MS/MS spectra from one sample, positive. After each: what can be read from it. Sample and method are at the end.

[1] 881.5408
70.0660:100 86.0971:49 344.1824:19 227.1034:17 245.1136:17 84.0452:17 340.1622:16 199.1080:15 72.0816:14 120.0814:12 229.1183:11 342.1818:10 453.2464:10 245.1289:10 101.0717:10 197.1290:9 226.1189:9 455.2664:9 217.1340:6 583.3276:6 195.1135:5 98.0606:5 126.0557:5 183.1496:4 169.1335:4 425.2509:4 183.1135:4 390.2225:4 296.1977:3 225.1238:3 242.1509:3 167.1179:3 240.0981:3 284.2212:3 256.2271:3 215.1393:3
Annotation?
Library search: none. Formula: undetermined. By mass alone: 120.0814 C8H10N+, 101.0717 C4H9N2O+, 86.0971 C5H12N+, 84.0452 C4H6NO+. Often a marker: 86.0971 (leucine or isoleucine immonium), 84.0452 (glutamate or glutamine fragment); isomers are possible. Observed at 12.5 min.

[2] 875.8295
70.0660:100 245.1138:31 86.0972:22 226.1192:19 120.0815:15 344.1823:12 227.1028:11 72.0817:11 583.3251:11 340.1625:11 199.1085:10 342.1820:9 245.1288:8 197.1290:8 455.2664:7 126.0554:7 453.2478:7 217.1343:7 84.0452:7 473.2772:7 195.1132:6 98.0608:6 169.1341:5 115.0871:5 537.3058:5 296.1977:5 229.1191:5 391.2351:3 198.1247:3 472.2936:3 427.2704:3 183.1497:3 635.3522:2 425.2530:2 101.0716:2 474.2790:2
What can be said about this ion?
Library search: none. Formula: undetermined. By mass alone: 169.1341 C9H17N2O+, 126.0554 C6H8NO2+, 120.0815 C8H10N+, 115.0871 C5H11N2O+, 98.0608 C5H8NO+, 86.0972 C5H12N+, 84.0452 C4H6NO+. Often a marker: 86.0972 (leucine or isoleucine immonium); isomers are possible. Observed at 12.5 min.

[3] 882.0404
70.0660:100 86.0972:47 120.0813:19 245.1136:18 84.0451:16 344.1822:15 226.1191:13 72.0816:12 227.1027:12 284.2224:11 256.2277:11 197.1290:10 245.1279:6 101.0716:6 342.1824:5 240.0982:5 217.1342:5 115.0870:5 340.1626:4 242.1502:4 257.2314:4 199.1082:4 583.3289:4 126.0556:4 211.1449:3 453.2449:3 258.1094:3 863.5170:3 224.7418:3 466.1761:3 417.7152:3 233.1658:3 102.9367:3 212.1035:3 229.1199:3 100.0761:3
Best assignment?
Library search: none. Formula: undetermined. By mass alone: 120.0813 C8H10N+, 101.0716 C4H9N2O+, 86.0972 C5H12N+, 84.0451 C4H6NO+. Often a marker: 120.0813 (phenylalanine immonium), 86.0972 (leucine or isoleucine immonium), 84.0451 (glutamate or glutamine fragment); isomers are possible. Observed at 12.6 min.

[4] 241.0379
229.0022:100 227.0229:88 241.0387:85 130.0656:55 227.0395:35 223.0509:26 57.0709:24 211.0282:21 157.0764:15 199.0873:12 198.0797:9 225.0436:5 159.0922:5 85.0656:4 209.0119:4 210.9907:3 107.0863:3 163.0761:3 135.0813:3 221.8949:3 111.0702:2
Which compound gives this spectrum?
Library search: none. Formula: undetermined. Mass differences fit CH2O to 211.0282. By mass alone: 157.0764 C10H9N2+, 130.0656 C9H8N+. Often a marker: 130.0656 (indole methylene); isomers are possible. Observed at 12.6 min.

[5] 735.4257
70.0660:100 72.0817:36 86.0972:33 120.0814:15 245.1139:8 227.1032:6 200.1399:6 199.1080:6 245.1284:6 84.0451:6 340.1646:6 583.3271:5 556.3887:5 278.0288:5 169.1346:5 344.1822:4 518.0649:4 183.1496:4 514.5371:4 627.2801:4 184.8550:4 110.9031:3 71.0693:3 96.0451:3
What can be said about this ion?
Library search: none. Formula: undetermined. By mass alone: 120.0814 C8H10N+, 86.0972 C5H12N+, 84.0451 C4H6NO+. Often a marker: 120.0814 (phenylalanine immonium), 86.0972 (leucine or isoleucine immonium); isomers are possible. Observed at 12.6 min.

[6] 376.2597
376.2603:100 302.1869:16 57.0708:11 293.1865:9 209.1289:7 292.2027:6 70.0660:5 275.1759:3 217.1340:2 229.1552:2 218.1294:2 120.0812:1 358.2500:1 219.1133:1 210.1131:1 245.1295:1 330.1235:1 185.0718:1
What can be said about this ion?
Likely CC(C)(C)C(=O)Nc1cc(NC(=O)C(C)(C)C)cc(NC(=O)C(C)(C)C)c1 (C21H33N3O3, [M+H]+). Observed at 12.7 min.
Ranked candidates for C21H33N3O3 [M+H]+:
  CC(C)(C)C(=O)Nc1cc(NC(=O)C(C)(C)C)cc(NC(=O)C(C)(C)C)c1, p=0.72
  not listed, p=0.28
Assigned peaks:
  376.2603 C21H34N3O3+ (precursor)
  358.2500 C21H32N3O2+
  302.1869 C17H24N3O2+
  293.1865 C16H25N2O3+
  292.2027 C16H26N3O2+ (*Nc1cc(NC(=O)C(C)(C)C)cc(NC(=O)C(C)(C)C)c1)
  275.1759 C16H23N2O2+ (*c1cc(NC(=O)C(C)(C)C)cc(NC(=O)C(C)(C)C)c1)
  245.1295 C14H17N2O2+
  229.1552 C11H21N2O3+
  219.1133 C12H15N2O2+
  218.1294 C12H16N3O+
  217.1340 C13H17N2O+
  210.1131 C11H16NO3+
  209.1289 C11H17N2O2+
  120.0812 C8H10N+
  70.0660 C4H8N+
  57.0708 C4H9+ (*C(C)(C)C)

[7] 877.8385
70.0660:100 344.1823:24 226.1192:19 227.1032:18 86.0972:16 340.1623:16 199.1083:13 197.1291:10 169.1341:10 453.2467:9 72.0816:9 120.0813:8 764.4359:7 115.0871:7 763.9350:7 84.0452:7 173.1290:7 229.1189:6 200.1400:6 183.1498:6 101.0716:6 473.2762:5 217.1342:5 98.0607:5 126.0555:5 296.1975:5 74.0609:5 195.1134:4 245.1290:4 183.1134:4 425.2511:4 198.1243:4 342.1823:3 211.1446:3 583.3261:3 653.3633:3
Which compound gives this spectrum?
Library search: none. Formula: undetermined. By mass alone: 173.1290 C8H17N2O2+, 169.1341 C9H17N2O+, 120.0813 C8H10N+, 115.0871 C5H11N2O+, 101.0716 C4H9N2O+, 86.0972 C5H12N+, 84.0452 C4H6NO+. Often a marker: 86.0972 (leucine or isoleucine immonium); isomers are possible. Observed at 12.7 min.

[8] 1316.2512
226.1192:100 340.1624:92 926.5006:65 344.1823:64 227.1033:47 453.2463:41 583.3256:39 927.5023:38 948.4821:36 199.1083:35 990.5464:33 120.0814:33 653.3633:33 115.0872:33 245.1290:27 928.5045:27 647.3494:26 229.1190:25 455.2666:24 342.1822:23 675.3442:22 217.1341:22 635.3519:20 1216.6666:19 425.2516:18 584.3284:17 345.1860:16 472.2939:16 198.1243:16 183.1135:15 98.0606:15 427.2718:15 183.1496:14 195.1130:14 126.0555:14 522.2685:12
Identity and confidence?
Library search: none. Formula: undetermined. By mass alone: 126.0555 C6H8NO2+, 120.0814 C8H10N+, 115.0872 C5H11N2O+, 98.0606 C5H8NO+. Often a marker: 120.0814 (phenylalanine immonium); isomers are possible. Observed at 12.7 min.

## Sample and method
Species: Yokenella regensburgei
Instrument: Q Exactive
Preparation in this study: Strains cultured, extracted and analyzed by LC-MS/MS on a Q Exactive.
This injection: strain: BAC068
Title: Tiny Earth JGI strains Batch 1
